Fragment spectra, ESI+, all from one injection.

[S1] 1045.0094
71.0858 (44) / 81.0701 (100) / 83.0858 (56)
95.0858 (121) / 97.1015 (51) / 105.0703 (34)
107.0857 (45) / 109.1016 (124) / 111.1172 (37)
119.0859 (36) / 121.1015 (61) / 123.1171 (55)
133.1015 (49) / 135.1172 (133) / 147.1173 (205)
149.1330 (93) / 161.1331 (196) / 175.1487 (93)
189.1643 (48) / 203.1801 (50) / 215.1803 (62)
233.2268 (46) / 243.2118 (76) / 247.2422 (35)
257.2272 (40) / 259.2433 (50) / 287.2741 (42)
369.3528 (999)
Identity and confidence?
By mass alone: 161.1331 C12H17+, 149.1330 C11H17+, 147.1173 C11H15+, 135.1172 C10H15+, 123.1171 C9H15+, 121.1015 C9H13+, 109.1016 C8H13+, 97.1015 C7H13+, 95.0858 C7H11+, 83.0858 C6H11+, 81.0701 C6H9+. It comes off at 743 s.

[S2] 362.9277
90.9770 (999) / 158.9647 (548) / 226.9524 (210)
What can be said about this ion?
Reads as salt cluster ion (C5H5O10Na6+). It comes off at 754 s.

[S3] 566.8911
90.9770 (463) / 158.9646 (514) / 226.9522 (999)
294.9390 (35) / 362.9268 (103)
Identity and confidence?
Likely inorganic or metal-containing ion. It comes off at 761 s.

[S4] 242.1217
106.0656 (123) C7H8N+ / 196.0799 (20) C10H14NOS+ loss of C2H6O / 196.8877 (81)
213.0454 (13) / 214.0886 (21) / 242.1215 (999) C12H20NO2S+ precursor
Annotation?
Ion formula probably C12H20NO2S+. The call may need more than this one scan. It comes off at 764 s.

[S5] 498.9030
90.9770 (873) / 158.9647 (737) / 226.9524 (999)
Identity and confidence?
Reads as salt cluster ion (C7H3O10F6Na6+). It comes off at 764 s.

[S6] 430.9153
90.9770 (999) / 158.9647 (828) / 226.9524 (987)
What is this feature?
Reads as salt cluster ion (C6H6O12Na7+). It comes off at 765 s.

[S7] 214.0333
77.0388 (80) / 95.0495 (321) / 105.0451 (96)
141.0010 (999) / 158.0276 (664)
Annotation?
Not annotated. It comes off at 775 s.

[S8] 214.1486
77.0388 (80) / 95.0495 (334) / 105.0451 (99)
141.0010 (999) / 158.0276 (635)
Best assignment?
Unassigned. It comes off at 775 s.

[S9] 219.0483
77.0388 (86) C6H5+ phenyl / 82.9452 (110) / 95.0495 (661) C6H7O+
105.0451 (215) / 141.0010 (999) C6H5O2S+ (*S(=O)(=O)c1ccccc1) / 198.1379 (92)
219.0484 (986) C12H11O2S+ precursor
Which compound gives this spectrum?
Likely Diphenylsulfone, O=S(=O)(c1ccccc1)c1ccccc1 (C12H10O2S, [M+H]+). It comes off at 776 s.
Structure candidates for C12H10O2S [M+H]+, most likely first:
- 0.88 Diphenylsulfone, O=S(=O)(c1ccccc1)c1ccccc1
- 0.12 none of these

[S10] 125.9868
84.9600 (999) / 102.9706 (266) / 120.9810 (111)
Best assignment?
Reads as calcium adduct ion (CaC3H4NO2+). It comes off at 778 s.

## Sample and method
Source: Homo sapiens
MS platform: Thermo Q Exactive Plus Orbitrap
Preparation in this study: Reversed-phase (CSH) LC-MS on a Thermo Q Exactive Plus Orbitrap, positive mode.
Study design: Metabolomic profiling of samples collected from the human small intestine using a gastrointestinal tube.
Dataset: ST001794 GI tube dataset CSHpos
